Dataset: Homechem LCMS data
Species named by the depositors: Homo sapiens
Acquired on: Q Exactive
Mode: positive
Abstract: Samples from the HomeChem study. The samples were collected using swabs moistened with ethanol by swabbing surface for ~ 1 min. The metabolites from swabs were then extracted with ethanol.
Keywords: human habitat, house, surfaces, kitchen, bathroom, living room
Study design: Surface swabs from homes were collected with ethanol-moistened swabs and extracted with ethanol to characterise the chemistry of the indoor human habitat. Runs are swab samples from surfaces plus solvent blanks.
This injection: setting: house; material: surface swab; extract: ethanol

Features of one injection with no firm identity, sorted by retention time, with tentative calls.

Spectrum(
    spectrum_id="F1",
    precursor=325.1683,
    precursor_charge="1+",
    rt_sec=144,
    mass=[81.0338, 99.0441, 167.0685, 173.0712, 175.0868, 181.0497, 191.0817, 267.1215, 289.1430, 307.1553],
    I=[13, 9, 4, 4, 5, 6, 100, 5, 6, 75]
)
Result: Low-mass fragments fit 99.0441 C5H7O2+, 81.0338 C5H5O+.

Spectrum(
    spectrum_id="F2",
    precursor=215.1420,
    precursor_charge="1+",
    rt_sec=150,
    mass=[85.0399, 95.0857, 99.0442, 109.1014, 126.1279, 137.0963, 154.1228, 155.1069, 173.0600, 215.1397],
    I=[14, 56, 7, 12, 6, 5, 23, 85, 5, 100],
    assignment=["C3H5N2O+", "C7H11+", "C5H7O2+", "C8H13+", "C8H16N+ (loss of C2H3NO3)", "C9H13O+ (loss of CH6N2O2)", "C9H16NO+ (loss of CH3NO2)", "C9H15O2+ (loss of CH4N2O)", "", "C10H19N2O3+ (precursor)"]
)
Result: Tentative composition C10H19N2O3+. (p = 0.83)

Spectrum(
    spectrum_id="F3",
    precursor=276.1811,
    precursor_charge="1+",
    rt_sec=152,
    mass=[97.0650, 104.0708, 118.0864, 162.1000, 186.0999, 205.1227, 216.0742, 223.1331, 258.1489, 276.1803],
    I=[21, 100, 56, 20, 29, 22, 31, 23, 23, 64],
    assignment=["C6H9O+", "", "", "", "", "C13H17O2+ (loss of H9NO3)", "", "C13H19O3+ (loss of 2 H2O + NH3)", "", "C13H26NO5+ (precursor)"]
)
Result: Composition C13H26NO5+; not identified further. This scan alone may not settle the call. (p = 0.96)
